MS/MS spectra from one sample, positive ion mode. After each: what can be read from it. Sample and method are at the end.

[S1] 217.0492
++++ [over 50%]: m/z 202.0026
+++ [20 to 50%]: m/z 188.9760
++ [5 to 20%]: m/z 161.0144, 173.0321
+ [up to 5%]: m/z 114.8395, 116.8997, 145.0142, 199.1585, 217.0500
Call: Ion formula probably C12H9O4+. A better scan would help confirm this. Some main peaks are unassigned, so the spectrum may be mixed. RT 71.5 min. Energy setting: 35.

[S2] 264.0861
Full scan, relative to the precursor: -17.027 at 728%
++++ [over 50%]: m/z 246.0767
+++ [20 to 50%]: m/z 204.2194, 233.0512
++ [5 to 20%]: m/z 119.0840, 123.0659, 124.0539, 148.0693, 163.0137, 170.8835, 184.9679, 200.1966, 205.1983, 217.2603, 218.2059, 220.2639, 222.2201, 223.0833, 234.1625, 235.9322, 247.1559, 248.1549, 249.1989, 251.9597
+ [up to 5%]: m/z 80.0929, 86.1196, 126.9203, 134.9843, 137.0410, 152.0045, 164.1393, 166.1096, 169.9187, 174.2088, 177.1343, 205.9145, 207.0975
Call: Mass differences fit H2O to 246.0767, C2H8NO4P to 123.0659. No formula scored well. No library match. RT 71.5 min. Energy setting: 35.

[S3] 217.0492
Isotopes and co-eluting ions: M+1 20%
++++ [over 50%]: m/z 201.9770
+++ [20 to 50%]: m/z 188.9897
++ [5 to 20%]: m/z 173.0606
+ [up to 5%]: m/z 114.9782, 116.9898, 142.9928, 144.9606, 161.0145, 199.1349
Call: Ion formula probably C12H9O4+. A better scan would help confirm this. Some main peaks are unassigned, so the spectrum may be mixed. RT 71.6 min. Energy setting: 35.

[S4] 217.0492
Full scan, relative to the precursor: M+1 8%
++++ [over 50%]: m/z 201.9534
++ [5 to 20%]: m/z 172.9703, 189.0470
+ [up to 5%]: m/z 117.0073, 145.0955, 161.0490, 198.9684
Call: Ion formula probably C12H9O4+. A better scan would help confirm this. Some main peaks are unassigned, so the spectrum may be mixed. RT 71.6 min. Energy setting: 35.

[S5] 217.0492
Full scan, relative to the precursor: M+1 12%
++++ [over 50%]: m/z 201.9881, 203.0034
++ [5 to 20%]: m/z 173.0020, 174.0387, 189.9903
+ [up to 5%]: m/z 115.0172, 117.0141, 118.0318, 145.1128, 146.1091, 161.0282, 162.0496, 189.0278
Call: Composition C12H9O4+; not identified further. A better scan would help confirm this. Some main peaks are unassigned, so the spectrum may be mixed. RT 71.7 min. Energy setting: 35.

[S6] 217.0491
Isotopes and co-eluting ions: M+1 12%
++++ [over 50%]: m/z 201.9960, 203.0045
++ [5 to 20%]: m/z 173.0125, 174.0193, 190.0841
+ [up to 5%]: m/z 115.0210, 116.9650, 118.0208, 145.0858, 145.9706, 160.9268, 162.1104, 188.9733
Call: Composition C12H9O4+; not identified further. A better scan would help confirm this. Some main peaks are unassigned, so the spectrum may be mixed. RT 71.7 min. Energy setting: 35.

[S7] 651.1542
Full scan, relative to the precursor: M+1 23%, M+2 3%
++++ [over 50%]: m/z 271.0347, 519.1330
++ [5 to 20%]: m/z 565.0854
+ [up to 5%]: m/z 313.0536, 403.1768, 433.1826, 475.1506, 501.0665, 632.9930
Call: Candidate ion formulas, none certain: C23H32N4O16P+ 0.20. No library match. RT 71.7 min. Energy setting: 35.

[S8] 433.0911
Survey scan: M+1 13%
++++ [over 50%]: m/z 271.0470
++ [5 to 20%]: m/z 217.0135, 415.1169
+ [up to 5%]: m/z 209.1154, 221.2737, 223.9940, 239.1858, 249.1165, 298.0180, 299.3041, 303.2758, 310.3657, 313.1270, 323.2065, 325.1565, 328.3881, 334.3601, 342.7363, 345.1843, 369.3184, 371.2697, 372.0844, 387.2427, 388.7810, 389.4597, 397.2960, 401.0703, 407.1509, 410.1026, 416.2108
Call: Candidate ion formulas, none certain: C19H18ClN4O6+ 0.09. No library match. RT 71.9 min. Energy setting: 35.

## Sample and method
Listed for the study as a whole: Petroselinum crispum, blank sample
Acquired on: LTQ-FT (Thermo Fisher Scientific)
Run details: organism: Petroselinum crispum; cultivar: Paramount; tissue: shoot; treatment: greenhouse grown
Title: LC-MS analysis of parsley
